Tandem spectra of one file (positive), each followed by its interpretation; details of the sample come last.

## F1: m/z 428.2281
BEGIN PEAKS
• 411.211  29
• 393.191  67 "C21H29O7+ (loss of H2O + NH3)"
• 379.177  100
• 375.177  26
• 365.198  31
• 361.166  82
• 351.182  30
• 347.187  33
• 347.150  36 "C19H23O6+ (loss of C2H11NO2)"
• 343.155  41 "C20H23O5+ (loss of CH11NO3)"
• 333.171  67
• 329.140  46
• 319.155  39 "C18H23O5+"
• 315.160  52 "C19H23O4+"
• 301.145  63
• 287.165  27 "C18H23O3+"
• 287.129  30
• 283.134  38 "C18H19O3+"
• 273.150  43
• 269.119  24
• 259.133  38
• 255.139  36
• 245.118  33
• 241.123  38
• 227.107  35 "C15H15O2+"
• 217.123  26 "C14H17O2+"
• 215.107  26 "C14H15O2+"
• 213.128  26 "C15H17O+"
• 203.107  26 "C13H15O2+"
• 173.096  27 "C12H13O+"
• 145.101  24 "C11H13+"
• 133.101  25 "C10H13+"
• 119.086  28 "C9H11+"
• 109.065  25 "C7H9O+"
• 99.044  37 "C5H7O2+"
• 95.086  26 "C7H11+"
END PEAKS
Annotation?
Likely formula C21H30O8 ([M+NH4]+, ion C21H34NO8+). It comes off at 514 s.

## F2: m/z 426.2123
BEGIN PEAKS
• 409.183  8
• 391.214  4
• 391.175  8 "C21H27O7+ (loss of H2O + NH3)"
• 377.160  11 "C20H25O7+ (loss of CH7NO)"
• 373.203  4
• 363.181  5 "C20H27O6+ (loss of CH5NO2)"
• 359.187  5
• 359.149  7 "C20H23O6+ (loss of CH9NO2)"
• 349.165  6 "C19H25O6+ (loss of C2H7NO2)"
• 345.170  4
• 331.191  4
• 331.154  9 "C19H23O5+ (loss of C2H9NO3)"
• 317.139  6 "C18H21O5+"
• 313.181  4
• 313.144  4 "C19H21O4+"
• 303.160  4
• 299.165  4 "C19H23O3+"
• 299.128  6 "C18H19O4+"
• 289.144  4
• 285.149  4 "C18H21O3+"
• 271.133  5
• 257.118  4
• 253.123  4
• 243.138  4
• 229.122  4 "C15H17O2+"
• 133.101  4 "C10H13+"
• 133.086  13 "C6H13O3+"
• 130.086  4
• 129.091  4
• 107.085  4 "C8H11+"
• 100.047  15
• 99.081  4 "C6H11O+"
• 99.044  100 "C5H7O2+"
• 89.060  22 "C4H9O2+"
• 87.044  7 "C4H7O2+"
• 81.070  5 "C6H9+"
END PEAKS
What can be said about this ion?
Likely formula C21H28O8 ([M+NH4]+, ion C21H32NO8+). A better scan would help confirm this. It comes off at 514 s.

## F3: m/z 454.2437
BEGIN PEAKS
• 437.226  38
• 437.177  36
• 419.208  100
• 405.198  79
• 405.152  51
• 401.193  40
• 391.217  41
• 387.180  84 "C22H27O6+ (loss of CH9NO2)"
• 377.201  35
• 373.202  41
• 369.169  36 "C22H25O5+ (loss of CH11NO3)"
• 359.186  80 "C21H27O5+ (loss of C2H9NO3)"
• 359.148  44 "C20H23O6+ (loss of C3H13NO2)"
• 345.170  44 "C20H25O5+"
• 341.175  54 "C21H25O4+"
• 327.159  53 "C20H23O4+"
• 317.138  37
• 313.180  49 "C20H25O3+"
• 313.143  37
• 299.164  47
• 299.128  44
• 285.149  46
• 243.138  38 "C16H19O2+"
• 239.143  36 "C17H19O+"
• 171.117  38 "C13H15+"
• 157.101  37 "C12H13+"
• 145.102  40 "C11H13+"
• 133.101  49 "C10H13+"
• 123.081  35 "C8H11O+"
• 121.101  39 "C9H13+"
• 119.086  49 "C9H11+"
• 107.086  46 "C8H11+"
• 105.070  37 "C8H9+"
• 99.044  39 "C5H7O2+"
• 95.086  41 "C7H11+"
• 93.070  35 "C7H9+"
END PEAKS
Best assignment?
Likely formula C23H32O8 ([M+NH4]+, ion C23H36NO8+). Likely class: Prenol lipids. It comes off at 514 s.

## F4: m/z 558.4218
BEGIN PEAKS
• 541.395  3
• 291.217  4
• 251.186  2
• 233.175  18 "C12H25O4+"
• 175.133  39 "C9H19O3+"
• 117.091  100 "C6H13O2+"
• 115.076  16 "C6H11O2+"
• 101.096  5 "C6H13O+"
• 99.081  5 "C6H11O+"
• 99.044  4
• 97.065  3
• 87.044  3
END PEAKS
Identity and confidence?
Tentatively PPG (9), CC(O)COC(C)COC(C)COC(C)COC(C)COC(C)COC(C)COC(C)COC(C)CO (C27H56O10, [M+NH4]+). It comes off at 521 s.
Structure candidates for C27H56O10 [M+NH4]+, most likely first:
  PPG (9), CC(O)COC(C)COC(C)COC(C)COC(C)COC(C)COC(C)COC(C)COC(C)CO (67%)
  other (33%)

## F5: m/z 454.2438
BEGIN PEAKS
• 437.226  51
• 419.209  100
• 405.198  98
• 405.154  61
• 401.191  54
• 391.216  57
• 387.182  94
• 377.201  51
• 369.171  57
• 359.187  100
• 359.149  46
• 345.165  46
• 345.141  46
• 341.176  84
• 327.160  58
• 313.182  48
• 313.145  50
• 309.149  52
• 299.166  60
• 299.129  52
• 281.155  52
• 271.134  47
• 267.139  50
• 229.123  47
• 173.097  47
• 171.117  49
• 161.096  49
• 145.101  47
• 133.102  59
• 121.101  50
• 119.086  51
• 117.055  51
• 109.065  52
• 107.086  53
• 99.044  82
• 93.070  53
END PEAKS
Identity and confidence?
Likely formula C23H32O8 ([M+NH4]+, ion C23H36NO8+). It comes off at 521 s.

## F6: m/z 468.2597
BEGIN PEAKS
• 451.189  56
• 433.233  86
• 433.183  81
• 419.210  60
• 419.161  91
• 415.215  77
• 401.202  100
• 401.158  62
• 391.170  60
• 387.221  59
• 383.187  68
• 373.204  83
• 373.162  71
• 355.191  83 "C22H27O4+"
• 341.176  62 "C21H25O4+"
• 341.138  78
• 337.180  61 "C22H25O3+"
• 327.159  58
• 323.165  69 "C21H23O3+"
• 313.143  73
• 299.128  57
• 199.112  59 "C14H15O+"
• 171.117  58 "C13H15+"
• 165.091  60 "C10H13O2+"
• 145.101  61 "C11H13+"
• 135.081  60 "C9H11O+"
• 133.101  64 "C10H13+"
• 123.081  58 "C8H11O+"
• 121.102  83 "C9H13+"
• 119.085  63 "C9H11+"
• 109.065  61 "C7H9O+"
• 107.086  85 "C8H11+"
• 99.044  97 "C5H7O2+"
• 95.086  62 "C7H11+"
• 89.060  69 "C4H9O2+"
• 81.070  66 "C6H9+"
END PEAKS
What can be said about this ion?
Likely formula C24H34O8 ([M+NH4]+, ion C24H38NO8+). It comes off at 524 s.

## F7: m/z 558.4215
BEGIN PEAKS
• 327.201  10
• 291.218  6 "C15H31O5+"
• 233.175  21 "C12H25O4+"
• 181.086  6 "C10H13O3+"
• 175.133  48 "C9H19O3+"
• 175.076  6 "C11H11O2+"
• 167.071  6 "C9H11O3+"
• 159.117  6 "C12H15+"
• 159.081  7 "C11H11O+"
• 153.091  6 "C9H13O2+"
• 151.075  7 "C9H11O2+"
• 149.097  6 "C10H13O+"
• 137.060  6 "C8H9O2+"
• 135.080  8 "C9H11O+"
• 133.101  12 "C10H13+"
• 133.086  20 "C6H13O3+"
• 131.070  6 "C6H11O3+"
• 123.081  9 "C8H11O+"
• 119.086  8 "C9H11+"
• 117.091  100 "C6H13O2+"
• 117.055  9 "C5H9O3+"
• 115.075  39 "C6H11O2+"
• 109.101  8 "C8H13+"
• 109.065  10 "C7H9O+"
• 107.086  8 "C8H11+"
• 105.070  9 "C8H9+"
• 101.096  8 "C6H13O+"
• 99.080  11 "C6H11O+"
• 99.044  31 "C5H7O2+"
• 97.065  8 "C6H9O+"
• 95.086  7 "C7H11+"
• 95.049  6 "C6H7O+"
• 93.070  10 "C7H9+"
• 89.060  26 "C4H9O2+"
• 87.044  15 "C4H7O2+"
• 81.070  10 "C6H9+"
END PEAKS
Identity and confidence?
Likely PPG (9), CC(O)COC(C)COC(C)COC(C)COC(C)COC(C)COC(C)COC(C)COC(C)CO (C27H56O10, [M+NH4]+). It comes off at 527 s.
Structure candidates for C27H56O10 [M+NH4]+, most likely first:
  PPG (9), CC(O)COC(C)COC(C)COC(C)COC(C)COC(C)COC(C)COC(C)COC(C)CO (78%)
  other (22%)

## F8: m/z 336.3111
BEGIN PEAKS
• 319.285  23 "C18H39O4+ (loss of NH3)"
• 319.191  28
• 319.154  16
• 304.190  5
• 304.160  5
• 301.180  20
• 301.144  8
• 283.170  8
• 273.182  8
• 273.150  9
• 259.133  7
• 247.116  6
• 241.123  7
• 199.112  5
• 173.081  8
• 171.117  7
• 157.101  5
• 155.143  7 "C10H19O+"
• 151.097  71 "C6H15O4+"
• 149.060  8
• 145.101  5
• 133.101  6 "C10H13+"
• 133.086  30
• 129.055  5
• 121.065  7
• 119.086  6 "C9H11+"
• 115.076  5 "C6H11O2+"
• 111.044  8
• 107.086  7 "C8H11+"
• 107.070  5 "C4H11O3+"
• 101.060  23 "C5H9O2+"
• 99.044  5 "C5H7O2+"
• 95.086  5 "C7H11+"
• 89.060  100
• 85.101  14 "C6H13+"
• 83.049  5 "C5H7O+"
END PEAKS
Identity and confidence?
Likely Triethylene Glycol Monododecyl Ether, CCCCCCCCCCCCOCCOCCOCCO or a close isomer (C18H38O4, [M+NH4]+). Likely class: Organooxygen compounds. It comes off at 532 s.
Structure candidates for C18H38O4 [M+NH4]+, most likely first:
  Triethylene Glycol Monododecyl Ether, CCCCCCCCCCCCOCCOCCOCCO (45%)
  other (55%)

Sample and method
Source given for the study: environmental samples
Instrument: Q Exactive
Study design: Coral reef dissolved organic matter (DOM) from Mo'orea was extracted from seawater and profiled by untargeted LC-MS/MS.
Method: Q Exactive LC-MS/MS, PPL extract
Setting: coral reef, Mo'orea
Material: seawater DOM (PPL extract)
Dataset: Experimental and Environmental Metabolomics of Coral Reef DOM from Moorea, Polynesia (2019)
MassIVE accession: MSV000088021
